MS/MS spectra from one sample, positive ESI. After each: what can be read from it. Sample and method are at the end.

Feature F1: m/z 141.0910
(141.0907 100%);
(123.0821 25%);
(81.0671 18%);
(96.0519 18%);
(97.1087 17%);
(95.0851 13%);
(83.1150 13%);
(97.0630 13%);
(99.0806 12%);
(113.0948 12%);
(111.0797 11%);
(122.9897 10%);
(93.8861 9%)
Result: Mass differences fit CH2O to 111.0797, C2H2O to 99.0806, CH2O2 to 95.0851. Likely formula C8H12O2 ([M+H]+, ion C8H13O2+). (p = 0.81). RT 102 s.
Structure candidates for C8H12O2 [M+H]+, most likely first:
  Dimedone, CC1(C)CC(=O)CC(=O)C1 (0.08)
  2-acetyl-2-methylcyclopentan-1-one, CC(=O)C1(C)CCCC1=O (0.06)
  2,2,4-trimethylcyclopentane-1,3-dione, CC1CC(=O)C(C)(C)C1=O (0.06)
  something else (0.80)

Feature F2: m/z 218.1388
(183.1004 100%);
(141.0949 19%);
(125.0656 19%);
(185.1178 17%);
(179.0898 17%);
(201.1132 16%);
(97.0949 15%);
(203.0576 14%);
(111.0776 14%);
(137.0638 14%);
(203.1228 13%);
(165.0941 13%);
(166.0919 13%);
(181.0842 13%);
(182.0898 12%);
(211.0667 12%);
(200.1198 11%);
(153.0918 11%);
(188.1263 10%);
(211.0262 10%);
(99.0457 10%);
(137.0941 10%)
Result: Mass differences fit NH3 to 201.1132, H2O + NH3 to 183.1004. Ion formula probably C10H20NO4+. RT 113 s.

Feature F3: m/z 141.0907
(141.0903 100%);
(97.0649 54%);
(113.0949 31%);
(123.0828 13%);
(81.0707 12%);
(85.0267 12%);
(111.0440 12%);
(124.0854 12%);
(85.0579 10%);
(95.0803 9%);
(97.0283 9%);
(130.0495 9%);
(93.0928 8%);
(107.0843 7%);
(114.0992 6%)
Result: Mass differences fit CO to 113.0949, C2H4O2 to 81.0707. Ion formula probably C8H13O2+. (p = 0.87). RT 101 s.

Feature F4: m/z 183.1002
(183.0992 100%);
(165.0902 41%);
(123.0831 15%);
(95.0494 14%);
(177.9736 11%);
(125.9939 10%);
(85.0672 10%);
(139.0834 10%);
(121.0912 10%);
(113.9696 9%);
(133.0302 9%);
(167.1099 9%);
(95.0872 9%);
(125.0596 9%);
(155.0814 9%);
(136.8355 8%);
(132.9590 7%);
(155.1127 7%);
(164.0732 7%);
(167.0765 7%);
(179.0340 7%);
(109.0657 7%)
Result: Mass differences fit H2O to 165.0902. Formula: undetermined. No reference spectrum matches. RT 111 s.

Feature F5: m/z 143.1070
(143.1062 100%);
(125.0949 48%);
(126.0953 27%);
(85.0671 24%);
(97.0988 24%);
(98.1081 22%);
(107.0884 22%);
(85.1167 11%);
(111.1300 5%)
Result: Composition C8H15O2+; not identified further. This scan alone may not settle the call. RT 108 s.

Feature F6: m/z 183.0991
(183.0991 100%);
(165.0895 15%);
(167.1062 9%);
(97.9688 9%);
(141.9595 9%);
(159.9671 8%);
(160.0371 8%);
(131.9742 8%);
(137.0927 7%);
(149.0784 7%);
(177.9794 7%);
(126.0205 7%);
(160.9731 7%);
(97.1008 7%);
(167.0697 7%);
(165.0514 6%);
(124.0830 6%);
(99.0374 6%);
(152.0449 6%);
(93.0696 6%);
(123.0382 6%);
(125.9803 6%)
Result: Mass differences fit H2O to 165.0895, CH2O2 to 137.0927. Small ions: 97.1008 C7H13+. Formula: undetermined. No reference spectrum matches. RT 105 s.

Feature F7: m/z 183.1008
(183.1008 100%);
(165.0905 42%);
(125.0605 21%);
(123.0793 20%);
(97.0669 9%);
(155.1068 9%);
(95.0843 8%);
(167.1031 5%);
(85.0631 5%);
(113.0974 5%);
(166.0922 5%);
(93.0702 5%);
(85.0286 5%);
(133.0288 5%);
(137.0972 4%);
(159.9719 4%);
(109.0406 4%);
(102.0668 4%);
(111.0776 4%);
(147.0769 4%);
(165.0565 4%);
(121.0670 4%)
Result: Mass differences fit H2O to 165.0905, CO to 155.1068, C2H4O2 to 123.0793. Likely formula C10H14O3 ([M+H]+, ion C10H15O3+). (p = 0.89). RT 114 s.

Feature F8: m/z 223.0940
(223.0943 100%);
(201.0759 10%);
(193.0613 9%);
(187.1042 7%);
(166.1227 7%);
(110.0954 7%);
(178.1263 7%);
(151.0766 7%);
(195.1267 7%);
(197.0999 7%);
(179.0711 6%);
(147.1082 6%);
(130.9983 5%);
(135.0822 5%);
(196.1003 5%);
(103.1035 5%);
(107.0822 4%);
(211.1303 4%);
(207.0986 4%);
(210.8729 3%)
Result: Ion formula probably C10H16NaO4+. This scan alone may not settle the call. RT 112 s.

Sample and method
Instrument: maXis
This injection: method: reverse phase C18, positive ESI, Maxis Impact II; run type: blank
Study: Lululemon clothes study
